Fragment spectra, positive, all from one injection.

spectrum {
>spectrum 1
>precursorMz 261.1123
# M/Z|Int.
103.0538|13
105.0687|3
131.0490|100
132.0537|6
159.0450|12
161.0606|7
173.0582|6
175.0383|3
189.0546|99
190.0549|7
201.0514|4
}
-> Tentatively Isomeranzin, COc1ccc2ccc(=O)oc2c1CC(=O)C(C)C or a related isomer (C15H16O4, [M+H]+). RT 2 s.
Ranked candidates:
0.13 Meranzin, COc1ccc2ccc(=O)oc2c1CC(O)C(C)(C)O as [M+H-H2O]+
0.09 Isomeranzin, COc1ccc2ccc(=O)oc2c1CC(=O)C(C)C as [M+H]+
0.08 Meranzin, COc1ccc2ccc(=O)oc2c1CC1OC1(C)C as [M+H]+
0.70 other

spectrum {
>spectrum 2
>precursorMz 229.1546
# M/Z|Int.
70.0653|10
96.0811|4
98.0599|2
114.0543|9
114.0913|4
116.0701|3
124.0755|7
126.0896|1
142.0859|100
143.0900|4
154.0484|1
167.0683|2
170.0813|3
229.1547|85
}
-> [M]+ of C11H21N2O3; best candidate, uncertain: Tmap, CC(C(=O)N1CCCC1C(=O)[O-])[N+](C)(C)C. RT 24 s.
Ranked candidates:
0.69 Tmap, CC(C(=O)N1CCCC1C(=O)[O-])[N+](C)(C)C as [M]+
0.03 C[N+](C)(C)CCC(=O)N1CCCC1C(=O)O as [M]+ (in silico)
0.28 other

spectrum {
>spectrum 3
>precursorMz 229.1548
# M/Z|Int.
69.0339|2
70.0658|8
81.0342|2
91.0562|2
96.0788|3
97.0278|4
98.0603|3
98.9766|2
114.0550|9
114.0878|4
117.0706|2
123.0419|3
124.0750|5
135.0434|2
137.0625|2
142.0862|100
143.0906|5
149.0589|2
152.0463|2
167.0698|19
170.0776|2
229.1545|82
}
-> Likely Tmap, CC(C(=O)N1CCCC1C(=O)[O-])[N+](C)(C)C (C11H21N2O3, [M]+). This scan alone may not settle the call. RT 25 s.
Ranked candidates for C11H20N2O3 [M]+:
0.73 Tmap, CC(C(=O)N1CCCC1C(=O)[O-])[N+](C)(C)C
0.27 other

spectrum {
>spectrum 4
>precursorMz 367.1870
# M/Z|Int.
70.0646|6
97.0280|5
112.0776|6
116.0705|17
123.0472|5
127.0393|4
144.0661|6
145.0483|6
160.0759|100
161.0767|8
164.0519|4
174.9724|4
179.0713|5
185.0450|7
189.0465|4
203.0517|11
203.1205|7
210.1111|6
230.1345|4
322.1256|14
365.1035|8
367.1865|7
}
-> C18H27N2O6+; most likely C18H26N2O6 as [M+H]+. No structure assigned. This scan alone may not settle the call. RT 26 s.
Ranked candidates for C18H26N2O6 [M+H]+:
0.48 CN(C)CCc1c[nH]c2ccc(OC3OC(CO)C(O)C(O)C3O)cc12
0.17 CN(C)CCc1c[nH]c2cc(OC3OC(CO)C(O)C(O)C3O)ccc12
0.35 other

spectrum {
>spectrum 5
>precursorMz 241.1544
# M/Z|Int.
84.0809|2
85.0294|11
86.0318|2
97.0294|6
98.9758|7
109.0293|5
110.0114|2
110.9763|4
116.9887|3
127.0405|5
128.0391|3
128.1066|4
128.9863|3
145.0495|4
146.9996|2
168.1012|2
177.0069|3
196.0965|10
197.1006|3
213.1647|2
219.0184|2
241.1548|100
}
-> Neutral losses: C2H7N to 196.0965. Fragments with one fitting formula: 128.1066 C7H14NO+, 84.0809 C5H10N+. RT 27 s.

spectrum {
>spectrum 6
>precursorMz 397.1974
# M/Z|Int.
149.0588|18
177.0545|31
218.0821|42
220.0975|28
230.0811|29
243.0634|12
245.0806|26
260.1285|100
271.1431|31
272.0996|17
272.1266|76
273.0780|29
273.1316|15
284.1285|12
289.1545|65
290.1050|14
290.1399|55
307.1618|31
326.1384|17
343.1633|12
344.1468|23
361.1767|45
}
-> Best ion formula, uncertain: C19H29N2O7+. RT 35 s.

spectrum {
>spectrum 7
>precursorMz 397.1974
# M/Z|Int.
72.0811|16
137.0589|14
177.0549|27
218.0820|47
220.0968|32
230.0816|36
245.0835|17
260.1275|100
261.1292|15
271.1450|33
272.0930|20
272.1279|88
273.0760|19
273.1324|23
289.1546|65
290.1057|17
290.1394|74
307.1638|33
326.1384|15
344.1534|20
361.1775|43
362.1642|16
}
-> Best ion formula, uncertain: C19H29N2O7+. RT 36 s.

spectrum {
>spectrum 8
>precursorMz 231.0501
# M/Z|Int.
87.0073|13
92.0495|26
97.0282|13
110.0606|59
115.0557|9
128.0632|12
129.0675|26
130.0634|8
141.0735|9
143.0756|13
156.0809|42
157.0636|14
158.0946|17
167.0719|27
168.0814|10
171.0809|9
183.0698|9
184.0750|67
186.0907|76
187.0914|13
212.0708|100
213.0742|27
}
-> Fragments with one fitting formula: 110.0606 C6H8NO+, 97.0282 C5H5O2+, 92.0495 C6H6N+, 87.0073 C3H3O3+. RT 37 s.

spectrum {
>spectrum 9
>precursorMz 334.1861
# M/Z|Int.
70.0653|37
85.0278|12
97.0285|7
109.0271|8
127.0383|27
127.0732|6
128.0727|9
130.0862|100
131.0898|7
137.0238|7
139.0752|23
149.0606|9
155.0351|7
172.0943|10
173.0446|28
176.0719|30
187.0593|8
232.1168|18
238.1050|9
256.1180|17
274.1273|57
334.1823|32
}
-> Candidate ion formulas, none certain: C15H28NO7+ (score 0.70, explains 73%). Fragments with one fitting formula: 130.0862 C6H12NO2+, 97.0285 C5H5O2+, 85.0278 C4H5O2+, 70.0653 C4H8N+. RT 38 s.

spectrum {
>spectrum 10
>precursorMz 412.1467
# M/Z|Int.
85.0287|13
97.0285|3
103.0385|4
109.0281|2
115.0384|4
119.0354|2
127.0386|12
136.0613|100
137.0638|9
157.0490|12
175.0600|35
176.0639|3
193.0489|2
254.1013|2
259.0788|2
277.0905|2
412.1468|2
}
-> Best ion formula, uncertain: C16H22N5O8+. RT 44 s.

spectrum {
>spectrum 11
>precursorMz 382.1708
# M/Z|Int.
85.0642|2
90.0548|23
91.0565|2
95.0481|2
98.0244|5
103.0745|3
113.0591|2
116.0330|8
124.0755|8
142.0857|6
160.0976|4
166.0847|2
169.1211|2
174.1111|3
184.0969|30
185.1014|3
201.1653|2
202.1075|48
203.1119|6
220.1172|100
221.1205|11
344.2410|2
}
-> Tentatively CC(C)(COC1OC(CO)C(O)C(O)C1O)C(O)C(=O)NCCC(=O)O or a related isomer (C15H27NO10, [M+H]+). RT 45 s.
Ranked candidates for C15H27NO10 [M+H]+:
0.23 CC(C)(COC1OC(CO)C(O)C(O)C1O)C(O)C(=O)NCCC(=O)O
0.77 other

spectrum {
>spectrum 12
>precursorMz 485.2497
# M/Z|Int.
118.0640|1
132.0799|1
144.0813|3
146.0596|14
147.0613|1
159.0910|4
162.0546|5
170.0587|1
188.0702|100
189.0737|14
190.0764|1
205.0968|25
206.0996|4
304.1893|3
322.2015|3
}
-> Candidate ion formulas, none certain: C24H41N2O4S2+ (score 0.16, explains 92%). RT 55 s.

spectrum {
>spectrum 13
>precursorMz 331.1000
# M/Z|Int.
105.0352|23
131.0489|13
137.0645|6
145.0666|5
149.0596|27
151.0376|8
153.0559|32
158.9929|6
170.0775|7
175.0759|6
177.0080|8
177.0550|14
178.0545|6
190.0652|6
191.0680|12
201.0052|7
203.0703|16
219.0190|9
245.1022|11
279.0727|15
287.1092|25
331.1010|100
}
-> Neutral losses: CO2 to 287.1092, C6H12O6 to 151.0376. RT 70 s.

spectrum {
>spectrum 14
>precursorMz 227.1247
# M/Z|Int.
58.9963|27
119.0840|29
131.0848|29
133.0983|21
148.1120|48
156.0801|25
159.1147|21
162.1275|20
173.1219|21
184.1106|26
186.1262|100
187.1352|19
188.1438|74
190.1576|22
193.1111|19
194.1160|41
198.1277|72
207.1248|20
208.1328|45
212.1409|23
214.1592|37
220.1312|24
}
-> Fragments with one fitting formula: 162.1275 C11H16N+, 148.1120 C10H14N+. RT 77 s.

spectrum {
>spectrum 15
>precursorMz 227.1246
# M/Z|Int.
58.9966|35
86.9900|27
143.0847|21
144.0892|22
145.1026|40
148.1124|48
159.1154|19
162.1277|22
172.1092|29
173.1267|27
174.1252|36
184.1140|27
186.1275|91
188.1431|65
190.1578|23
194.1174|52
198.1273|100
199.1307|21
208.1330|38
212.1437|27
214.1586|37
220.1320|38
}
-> No annotation. RT 78 s.

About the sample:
Source given for the study: food metagenome
Instrument: maXis
Sample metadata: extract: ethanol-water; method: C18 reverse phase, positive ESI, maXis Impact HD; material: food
Study: GFOP - Food - Plate1-26;28
Repository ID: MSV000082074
